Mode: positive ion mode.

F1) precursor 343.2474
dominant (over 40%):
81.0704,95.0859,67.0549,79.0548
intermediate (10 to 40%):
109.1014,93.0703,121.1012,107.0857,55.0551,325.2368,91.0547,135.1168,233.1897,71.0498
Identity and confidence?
C19H35O5+; most likely C19H34O5 as [M+H]+. No structure assigned. Confidence 0.81. CE 27.5.
Assigned peaks: 55.0551 = C4H7+ | 67.0549 = C5H7+ | 71.0498 = C4H7O+ | 79.0548 = C6H7+ | 81.0704 = C6H9+ | 91.0547 = C7H7+ | 93.0703 = C7H9+ | 95.0859 = C7H11+ | 107.0857 = C8H11+ | 109.1014 = C8H13+ | 121.1012 = C9H13+ | 135.1168 = C10H15+ | 233.1897 = C16H25O+ | 325.2368 = C19H33O4+ loss of H2O

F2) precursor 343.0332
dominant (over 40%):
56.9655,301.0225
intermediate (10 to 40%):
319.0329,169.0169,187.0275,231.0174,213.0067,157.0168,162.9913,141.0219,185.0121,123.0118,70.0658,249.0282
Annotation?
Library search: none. Formula: undetermined. Precursor loses C2H2O to 301.0225. CE 27.5.

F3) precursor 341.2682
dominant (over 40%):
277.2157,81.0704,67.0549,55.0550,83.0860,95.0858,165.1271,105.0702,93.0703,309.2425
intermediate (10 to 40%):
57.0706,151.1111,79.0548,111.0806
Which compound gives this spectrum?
C20H37O4+; most likely C20H36O4 as [M+H]+. No structure assigned. Confidence 0.83. CE 27.5.
Assigned peaks: 55.0550 = C4H7+ | 57.0706 = C4H9+ | 67.0549 = C5H7+ | 79.0548 = C6H7+ | 81.0704 = C6H9+ | 83.0860 = C6H11+ | 93.0703 = C7H9+ | 95.0858 = C7H11+ | 105.0702 = C8H9+ | 111.0806 = C7H11O+ | 151.1111 = C10H15O+ | 165.1271 = C11H17O+ | 277.2157 = C18H29O2+ loss of C2H8O2 | 309.2425 = C19H33O3+ loss of CH4O
Structure candidates for C20H36O4 [M+H]+, most likely first: dimethyl (E)-octadec-9-enedioate, COC(=O)CCCCCCCC=CCCCCCCCC(=O)OC 43% | other 57%

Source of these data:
Source given for the study: Bombax ceiba
Mass spectrometer: Q Exactive
Project: Reference metabolome of Bombax ceiba, several tissues, redundant spectra removed
